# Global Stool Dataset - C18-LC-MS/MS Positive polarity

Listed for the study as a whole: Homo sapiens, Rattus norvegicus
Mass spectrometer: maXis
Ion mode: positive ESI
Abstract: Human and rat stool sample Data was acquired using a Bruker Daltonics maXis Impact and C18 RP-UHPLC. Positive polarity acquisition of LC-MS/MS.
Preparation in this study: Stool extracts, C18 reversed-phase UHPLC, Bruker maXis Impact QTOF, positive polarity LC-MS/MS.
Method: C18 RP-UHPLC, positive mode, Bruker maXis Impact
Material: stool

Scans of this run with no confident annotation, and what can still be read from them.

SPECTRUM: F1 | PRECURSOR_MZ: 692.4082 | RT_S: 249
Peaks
99.0444 ... 190 [C5H7O2+]
111.0444 ... 215 [C6H7O2+]
133.0862 ... 999 [C6H13O3+]
155.0703 ... 478 [C8H11O3+]
173.0809 ... 130 [C8H13O4+]
177.1126 ... 537 [C8H17O4+]
199.0967 ... 192 [C10H15O4+]
221.1383 ... 136 [C10H21O5+]
243.1239 ... 152 [C12H19O5+]
287.1490 ... 192 [C14H23O6+]
305.1586 ... 147 [C14H25O7+]
675.3820 ... 449 [C30H59O16+ loss of NH3]
676.3831 ... 130
692.4077 ... 150 [C30H62NO16+ (precursor)]
Best ion formula, uncertain: C30H62NO16+. (p = 0.52)

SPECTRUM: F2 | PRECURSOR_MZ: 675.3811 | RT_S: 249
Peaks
99.0445 ... 214 [C5H7O2+]
111.0448 ... 250 [C6H7O2+]
131.0700 ... 144 [C6H11O3+]
133.0860 ... 999 [C6H13O3+]
137.0597 ... 162 [C8H9O2+]
155.0711 ... 627 [C8H11O3+]
173.0822 ... 258 [C8H13O4+]
175.0965 ... 169 [C8H15O4+]
177.1116 ... 495 [C8H17O4+]
182.0821 ... 180
199.0958 ... 183 [C10H15O4+]
261.1336 ... 137 [C12H21O6+]
287.1502 ... 180 [C14H23O6+]
673.3394 ... 785
Ion C30H59O16+, likely [M+H]+ of C30H58O16; structure open. (p = 0.84).
Chance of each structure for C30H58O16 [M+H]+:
- O=C(CCCCC(=O)OCCOCCOCCOCCOCCOCCO)OCCOCCOCCOCCOCCOCCO (in silico) 0.06
- O=C(O)CCCCC(=O)OCCOCCOCCOCCOCCOCCOCCOCCOCCOCCOCCOCCO 0.03
- OCCOCCOCCOCCOCCOCCOC1COC2C(OCCOCCOCCOCCOCCOCCO)COC12 (in silico) 0.03
- none of these 0.88

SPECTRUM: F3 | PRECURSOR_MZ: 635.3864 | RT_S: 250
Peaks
133.0861 ... 999 [C6H13O3+]
134.0890 ... 63
136.0749 ... 75
164.0699 ... 171
175.0959 ... 80 [C8H15O4+]
177.1113 ... 579 [C8H17O4+]
180.1023 ... 82
182.0807 ... 351
183.0844 ... 70
221.1382 ... 77 [C10H21O5+]
229.1538 ... 76
230.1129 ... 112
291.1692 ... 178
309.1822 ... 198
Likely HO-PEG14-OH, OCCOCCOCCOCCOCCOCCOCCOCCOCCOCCOCCOCCOCCOCCO (C28H58O15, [M+H]+). This scan alone may not settle the call. (p = 0.78).
Chance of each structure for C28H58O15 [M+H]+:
- HO-PEG14-OH, OCCOCCOCCOCCOCCOCCOCCOCCOCCOCCOCCOCCOCCOCCO 0.78
- COC(COCCO)COCC(COCC(COCC(COCC(COCC(COCCO)OC)OC)OC)OC)OC 0.03
- none of these 0.19

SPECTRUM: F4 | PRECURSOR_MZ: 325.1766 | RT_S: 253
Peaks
122.0604 ... 21
126.0909 ... 33
136.0761 ... 506 [C8H10NO+]
137.0788 ... 39
164.0712 ... 999 [C9H10NO2+]
164.1172 ... 26
165.0741 ... 112
166.1336 ... 11
182.0820 ... 140 [C9H12NO3+]
182.1282 ... 11
183.0824 ... 17
227.1498 ... 17
Best ion formula, uncertain: C16H25N2O5+. This spectrum alone may not be enough to confirm it. (p = 0.69)

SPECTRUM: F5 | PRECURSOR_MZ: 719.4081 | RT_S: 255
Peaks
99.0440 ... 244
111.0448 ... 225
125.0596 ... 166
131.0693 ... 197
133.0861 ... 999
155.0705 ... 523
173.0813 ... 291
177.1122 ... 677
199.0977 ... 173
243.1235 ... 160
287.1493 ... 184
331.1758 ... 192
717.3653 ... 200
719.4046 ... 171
Formula: undetermined. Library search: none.

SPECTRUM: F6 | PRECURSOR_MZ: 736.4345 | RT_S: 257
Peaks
99.0448 ... 226 [C5H7O2+]
111.0440 ... 279 [C6H7O2+]
129.0552 ... 155 [C6H9O3+]
133.0862 ... 999 [C6H13O3+]
155.0713 ... 502 [C8H11O3+]
173.0828 ... 247 [C8H13O4+]
175.0988 ... 164 [C8H15O4+]
177.1120 ... 524 [C8H17O4+]
199.0970 ... 167 [C10H15O4+]
221.1375 ... 185 [C10H21O5+]
287.1488 ... 148 [C14H23O6+]
719.4065 ... 469 [C32H63O17+ loss of NH3]
720.4077 ... 170
736.4381 ... 261 [C32H66NO17+ (precursor)]
Best ion formula, uncertain: C32H66NO17+. (p = 0.56)

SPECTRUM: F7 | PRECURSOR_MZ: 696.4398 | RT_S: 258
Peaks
131.0710 ... 68 [C6H11O3+]
133.0859 ... 999 [C6H13O3+]
134.0900 ... 114
136.0752 ... 62
175.0956 ... 87 [C8H15O4+]
177.1125 ... 573 [C8H17O4+]
178.1147 ... 76
180.1034 ... 61 [C10H14NO2+]
181.0493 ... 53 [C9H9O4+]
221.1381 ... 185 [C10H21O5+]
265.1620 ... 93 [C19H21O+]
679.4105 ... 201 [C30H63O16+ loss of NH3]
680.4152 ... 94
696.4384 ... 128 [C30H66NO16+ (precursor)]
[M+NH4]+ of C30H62O16; best candidate, uncertain: HO-PEG15-OH, OCCOCCOCCOCCOCCOCCOCCOCCOCCOCCOCCOCCOCCOCCOCCO. Class: Organooxygen compounds. (p = 0.69).
Chance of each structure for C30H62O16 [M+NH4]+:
- HO-PEG15-OH, OCCOCCOCCOCCOCCOCCOCCOCCOCCOCCOCCOCCOCCOCCOCCO 0.69
- none of these 0.31

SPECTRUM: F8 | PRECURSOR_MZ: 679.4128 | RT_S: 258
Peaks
131.0722 ... 145 [C6H11O3+]
133.0872 ... 999 [C6H13O3+]
134.0918 ... 152
136.0752 ... 178
163.0390 ... 155 [C9H7O3+]
175.0967 ... 161 [C8H15O4+]
177.1120 ... 661 [C8H17O4+]
178.1175 ... 132
180.0990 ... 161
181.0489 ... 180 [C9H9O4+]
221.1385 ... 128 [C10H21O5+]
343.1654 ... 283
677.2466 ... 131
677.3549 ... 142
Likely HO-PEG15-OH, OCCOCCOCCOCCOCCOCCOCCOCCOCCOCCOCCOCCOCCOCCOCCO (C30H62O16, [M+H]+). Class: Organooxygen compounds. (p = 0.83).
Chance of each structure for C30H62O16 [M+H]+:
- HO-PEG15-OH, OCCOCCOCCOCCOCCOCCOCCOCCOCCOCCOCCOCCOCCOCCOCCO 0.83
- none of these 0.17

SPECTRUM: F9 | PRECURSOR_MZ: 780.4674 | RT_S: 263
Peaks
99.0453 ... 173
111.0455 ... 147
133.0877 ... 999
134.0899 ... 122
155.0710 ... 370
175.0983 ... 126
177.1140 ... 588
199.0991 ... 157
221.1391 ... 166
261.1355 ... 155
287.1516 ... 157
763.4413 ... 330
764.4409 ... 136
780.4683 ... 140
Losses from the precursor: NH3 to 763.4413. Formula: undetermined. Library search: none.

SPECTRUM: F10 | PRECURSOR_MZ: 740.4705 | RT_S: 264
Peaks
131.0713 ... 49 [C6H11O3+]
133.0867 ... 999 [C6H13O3+]
175.0979 ... 105 [C8H15O4+]
177.1131 ... 526 [C8H17O4+]
178.1170 ... 67
180.1048 ... 49 [C10H14NO2+]
219.1219 ... 68 [C10H19O5+]
221.1400 ... 114 [C10H21O5+]
265.1660 ... 61 [C12H25O6+]
309.1920 ... 55 [C14H29O7+]
353.2210 ... 48
723.4402 ... 160 [C32H67O17+ loss of NH3]
724.4435 ... 55
740.4698 ... 167 [C32H70NO17+ (precursor)]
Likely HO-PEG16-OH, OCCOCCOCCOCCOCCOCCOCCOCCOCCOCCOCCOCCOCCOCCOCCOCCO or a close isomer (C32H66O17, [M+NH4]+). (p = 0.73).
Chance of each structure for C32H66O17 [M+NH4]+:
- HO-PEG16-OH, OCCOCCOCCOCCOCCOCCOCCOCCOCCOCCOCCOCCOCCOCCOCCOCCO 0.40
- none of these 0.60

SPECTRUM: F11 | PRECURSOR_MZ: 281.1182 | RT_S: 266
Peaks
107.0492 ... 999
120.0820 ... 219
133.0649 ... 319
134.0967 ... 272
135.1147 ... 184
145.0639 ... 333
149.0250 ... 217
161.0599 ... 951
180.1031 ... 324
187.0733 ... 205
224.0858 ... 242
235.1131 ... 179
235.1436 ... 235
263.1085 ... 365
Losses from the precursor: H2O to 263.1085, CH2O2 to 235.1131. Ranked ion formulas (unconfirmed): C10H21N2O5S+, score 0.23. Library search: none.

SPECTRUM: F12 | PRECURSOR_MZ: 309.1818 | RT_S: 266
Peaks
120.0775 ... 121
126.0913 ... 464 [C7H12NO+]
138.0918 ... 413 [C8H12NO+]
166.0863 ... 999 [C9H12NO2+]
167.0922 ... 212
176.1073 ... 129 [C11H14NO+]
179.0789 ... 120
181.1038 ... 128 [C14H13+]
181.1341 ... 120 [C10H17N2O+]
204.1014 ... 156 [C12H14NO2+]
247.0736 ... 132
249.1588 ... 155 [C14H21N2O2+ loss of C2H4O2]
266.0846 ... 116
291.1710 ... 198 [C16H23N2O3+ loss of H2O]
Best ion formula, uncertain: C16H25N2O4+. (p = 0.80)

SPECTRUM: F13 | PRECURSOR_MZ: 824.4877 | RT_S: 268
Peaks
99.0438 ... 123 [C5H7O2+]
133.0863 ... 999 [C6H13O3+]
155.0707 ... 354 [C8H11O3+]
173.0816 ... 127 [C8H13O4+]
175.0961 ... 143 [C8H15O4+]
177.1120 ... 662 [C8H17O4+]
199.0982 ... 127 [C10H15O4+]
217.1071 ... 137 [C10H17O5+]
221.1382 ... 140 [C10H21O5+]
261.1336 ... 122 [C12H21O6+]
331.0818 ... 142 [C17H15O7+]
807.4603 ... 408 [C36H71O19+ loss of NH3]
808.4630 ... 155
824.4848 ... 309 [C36H74NO19+ (precursor)]
Best ion formula, uncertain: C36H74NO19+. (p = 0.50)

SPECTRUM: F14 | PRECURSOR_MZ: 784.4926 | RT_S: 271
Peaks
117.0888 ... 92
131.0696 ... 97 [C6H11O3+]
133.0865 ... 999 [C6H13O3+]
134.0881 ... 109
136.0748 ... 106
175.0959 ... 156 [C8H15O4+]
177.1131 ... 588 [C8H17O4+]
180.1014 ... 75 [C10H14NO2+]
221.1396 ... 95 [C10H21O5+]
265.1685 ... 145
309.1914 ... 123 [C14H29O7+]
767.4649 ... 247 [C34H71O18+ loss of NH3]
768.4722 ... 93
784.4921 ... 188 [C34H74NO18+ (precursor)]
Likely HO-PEG17-OH, OCCOCCOCCOCCOCCOCCOCCOCCOCCOCCOCCOCCOCCOCCOCCOCCOCCO or a close isomer (C34H70O18, [M+NH4]+). Class: Organooxygen compounds. (p = 0.71).
Chance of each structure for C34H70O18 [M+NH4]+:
- HO-PEG17-OH, OCCOCCOCCOCCOCCOCCOCCOCCOCCOCCOCCOCCOCCOCCOCCOCCOCCO 0.34
- none of these 0.66

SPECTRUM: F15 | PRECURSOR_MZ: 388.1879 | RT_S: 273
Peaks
112.0880 ... 129 [C5H10N3+]
133.0648 ... 611 [C9H9O+]
134.0979 ... 204 [C9H12N+]
173.0579 ... 134 [C6H9N2O4+]
175.1239 ... 272 [C11H15N2+]
180.1019 ... 903 [C10H14NO2+]
191.0717 ... 999 [C11H11O3+]
194.1192 ... 128 [C11H16NO2+]
353.1503 ... 149 [C20H21N2O4+ loss of H2O + NH3]
368.1990 ... 153
370.1740 ... 168 [C20H24N3O4+ loss of H2O]
371.1629 ... 188 [C20H23N2O5+ loss of NH3]
386.2098 ... 146
388.1865 ... 685 [C20H26N3O5+ (precursor)]
Ion C20H26N3O5+, likely [M+H]+ of C20H25N3O5; structure open. (p = 0.72)

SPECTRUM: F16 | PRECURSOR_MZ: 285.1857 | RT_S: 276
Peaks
131.0857 ... 607 [C10H11+]
143.0855 ... 518 [C11H11+]
145.1006 ... 857 [C11H13+]
155.0852 ... 489 [C12H11+]
157.1011 ... 411 [C12H13+]
169.1014 ... 408 [C13H13+]
183.1167 ... 876 [C14H15+]
196.1693 ... 986
197.1328 ... 860 [C15H17+ loss of C4H8O2]
214.1795 ... 373
238.1924 ... 386
239.1813 ... 620 [C18H23+ loss of CH2O2]
266.1862 ... 999
285.1868 ... 468 [C19H25O2+ (precursor)]
Composition C19H25O2+; not identified further. (p = 0.99)

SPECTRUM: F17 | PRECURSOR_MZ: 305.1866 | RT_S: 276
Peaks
108.0806 ... 152 [C7H10N+]
124.0759 ... 194 [C7H10NO+]
131.0853 ... 256 [C10H11+]
138.0914 ... 304 [C8H12NO+]
143.0849 ... 212 [C11H11+]
157.1015 ... 232 [C12H13+]
166.0868 ... 185 [C9H12NO2+]
180.1020 ... 999 [C10H14NO2+]
181.1042 ... 175
183.1179 ... 192 [C14H15+]
185.1314 ... 166 [C14H17+]
211.1482 ... 153 [C16H19+ loss of CH6N2O3]
239.1797 ... 196
245.1645 ... 172 [C15H21N2O+ loss of C2H4O2]
Composition C17H25N2O3+; not identified further. This scan alone may not settle the call. (p = 0.95)

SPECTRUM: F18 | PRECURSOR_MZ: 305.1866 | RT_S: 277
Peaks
105.0694 ... 102 [C8H9+]
108.0811 ... 185 [C7H10N+]
120.0797 ... 205 [C8H10N+]
124.0764 ... 164 [C7H10NO+]
131.0854 ... 154 [C10H11+]
138.0919 ... 218 [C8H12NO+]
143.0857 ... 93 [C11H11+]
162.0921 ... 89 [C10H12NO+]
166.0853 ... 136 [C9H12NO2+]
169.1018 ... 87 [C13H13+]
180.1016 ... 999 [C10H14NO2+]
181.1047 ... 217
183.1173 ... 107 [C14H15+]
245.1652 ... 178 [C15H21N2O+ loss of C2H4O2]
Composition C17H25N2O3+; not identified further. This scan alone may not settle the call. (p = 0.96)

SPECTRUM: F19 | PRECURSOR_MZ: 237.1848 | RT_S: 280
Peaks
91.0532 ... 256 [C7H7+]
93.0710 ... 243 [C7H9+]
95.0850 ... 999 [C7H11+]
96.0892 ... 215
105.0695 ... 235 [C8H9+]
107.0855 ... 368 [C8H11+]
109.1012 ... 934 [C8H13+]
121.1010 ... 661 [C9H13+]
123.1152 ... 161
133.1014 ... 177 [C10H13+]
135.1165 ... 393 [C10H15+]
145.1005 ... 212
149.1320 ... 177 [C11H17+ loss of C4H8O2]
177.1624 ... 224 [C13H21+ loss of C2H4O2]
Ion C15H25O2+, likely [M+H]+ of C15H24O2; structure open. (p = 0.74).
Chance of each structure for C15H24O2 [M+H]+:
- farnesoic acid, CC(C)=CCCC(C)=CCCC(C)=CC(=O)O 0.40
- CC1(C)CCCC2C1CCC1(C)OC(=O)CC21 0.05
- none of these 0.55

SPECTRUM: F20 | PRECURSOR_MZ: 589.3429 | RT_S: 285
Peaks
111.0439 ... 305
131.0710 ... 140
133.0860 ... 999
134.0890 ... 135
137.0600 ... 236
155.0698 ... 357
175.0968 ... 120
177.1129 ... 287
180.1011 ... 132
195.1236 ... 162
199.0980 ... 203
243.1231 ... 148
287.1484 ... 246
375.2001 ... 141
Ranked ion formulas (unconfirmed): C33H49O9+, score 0.23. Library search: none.

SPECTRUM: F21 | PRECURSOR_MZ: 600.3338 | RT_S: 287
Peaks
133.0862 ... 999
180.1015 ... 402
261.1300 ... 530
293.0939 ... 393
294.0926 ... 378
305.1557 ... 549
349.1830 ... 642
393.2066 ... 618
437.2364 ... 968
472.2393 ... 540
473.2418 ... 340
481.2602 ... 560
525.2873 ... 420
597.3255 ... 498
Ranked ion formulas (unconfirmed): C30H51NO9P+, score 0.16. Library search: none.

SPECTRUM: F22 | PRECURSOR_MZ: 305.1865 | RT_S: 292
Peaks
94.0653 ... 221 [C6H8N+]
95.0859 ... 216 [C7H11+]
122.0604 ... 999 [C7H8NO+]
124.0772 ... 343 [C7H10NO+]
136.0777 ... 225 [C8H10NO+]
138.0913 ... 529 [C8H12NO+]
150.0553 ... 361 [C8H8NO2+]
164.0700 ... 390 [C9H10NO2+]
180.1028 ... 897 [C10H14NO2+]
216.1383 ... 247 [C14H18NO+ loss of C3H7NO2]
230.1199 ... 228 [C14H16NO2+ loss of C3H9NO]
244.1335 ... 317 [C15H18NO2+ loss of C2H7NO]
285.1556 ... 235
289.1539 ... 290 [C16H21N2O3+ loss of CH4]
Best ion formula, uncertain: C17H25N2O3+. This scan alone may not settle the call. (p = 0.73)

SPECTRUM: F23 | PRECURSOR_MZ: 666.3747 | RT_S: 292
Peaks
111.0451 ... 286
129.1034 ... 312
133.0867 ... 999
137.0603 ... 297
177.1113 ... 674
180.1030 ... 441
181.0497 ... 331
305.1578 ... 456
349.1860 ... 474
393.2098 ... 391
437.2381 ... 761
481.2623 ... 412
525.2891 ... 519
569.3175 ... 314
Ranked ion formulas (unconfirmed): C31H56NO14+, score 0.21. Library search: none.

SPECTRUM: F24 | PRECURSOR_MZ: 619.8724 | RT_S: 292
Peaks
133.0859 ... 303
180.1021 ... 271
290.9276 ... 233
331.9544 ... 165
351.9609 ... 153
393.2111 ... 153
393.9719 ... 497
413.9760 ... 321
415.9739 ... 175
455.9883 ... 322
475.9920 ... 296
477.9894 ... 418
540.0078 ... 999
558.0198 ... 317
Reads as inorganic or metal-containing ion. This scan alone may not settle the call. (p = 0.76)

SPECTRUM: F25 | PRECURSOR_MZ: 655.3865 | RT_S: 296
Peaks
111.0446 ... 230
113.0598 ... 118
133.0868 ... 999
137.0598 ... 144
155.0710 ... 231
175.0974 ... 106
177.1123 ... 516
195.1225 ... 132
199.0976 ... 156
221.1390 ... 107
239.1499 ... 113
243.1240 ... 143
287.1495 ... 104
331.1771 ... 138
Ranked ion formulas (unconfirmed): C38H55O9+, score 0.13. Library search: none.

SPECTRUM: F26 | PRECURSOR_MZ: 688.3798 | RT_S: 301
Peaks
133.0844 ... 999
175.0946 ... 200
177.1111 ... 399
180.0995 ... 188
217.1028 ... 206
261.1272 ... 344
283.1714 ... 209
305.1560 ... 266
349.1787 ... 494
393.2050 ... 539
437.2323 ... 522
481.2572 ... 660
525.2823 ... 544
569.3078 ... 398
Formula: undetermined. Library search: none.

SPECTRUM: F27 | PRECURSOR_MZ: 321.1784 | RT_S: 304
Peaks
108.0801 ... 720 [C7H10N+]
126.0904 ... 185 [C7H12NO+]
134.0951 ... 70
136.0742 ... 761
137.0780 ... 89
150.0901 ... 999
151.0931 ... 134
168.1005 ... 662
169.1043 ... 70
178.0843 ... 430
196.0943 ... 197
233.1622 ... 89
261.1564 ... 61
275.1729 ... 71
Ion C17H25N2O4+, likely [M+H]+ of C17H24N2O4; structure open. (p = 0.89)

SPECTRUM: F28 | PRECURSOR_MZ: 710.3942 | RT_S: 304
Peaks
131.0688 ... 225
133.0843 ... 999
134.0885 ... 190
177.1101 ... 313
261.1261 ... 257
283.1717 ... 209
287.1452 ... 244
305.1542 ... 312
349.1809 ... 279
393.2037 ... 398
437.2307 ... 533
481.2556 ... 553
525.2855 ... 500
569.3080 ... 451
Formula: undetermined. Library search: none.

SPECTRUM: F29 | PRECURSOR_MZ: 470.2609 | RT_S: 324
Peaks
124.0751 ... 57 [C7H10NO+]
139.0381 ... 21
166.0838 ... 37
168.0626 ... 63 [C3H10N3O5+]
168.1001 ... 36
180.1005 ... 999
181.1037 ... 133
303.1665 ... 136
304.1674 ... 21
345.1407 ... 23
346.1790 ... 22
347.1566 ... 182
348.1599 ... 30
468.2961 ... 25
Best ion formula, uncertain: C26H36N3O5+. (p = 0.81)
